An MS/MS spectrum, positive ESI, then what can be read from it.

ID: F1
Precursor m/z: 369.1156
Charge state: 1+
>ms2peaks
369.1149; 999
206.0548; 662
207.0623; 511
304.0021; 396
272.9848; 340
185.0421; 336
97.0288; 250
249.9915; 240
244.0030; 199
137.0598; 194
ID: Low-mass fragments fit 97.0288 C5H5O2+. tR 62 s.

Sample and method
Organism or sample type: Euphorbiaceae
MS platform: Q-Exactive Plus
Preparation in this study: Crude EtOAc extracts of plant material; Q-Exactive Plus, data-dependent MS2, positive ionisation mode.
Material: plant crude extract
Setting: New Caledonia
Extract: ethyl acetate
Method: Q-Exactive Plus, ddMS2, positive mode
Title: New Caledonian Euphorbiaceae part1
Keywords: euphorbiaceae, new-caledonia
Repository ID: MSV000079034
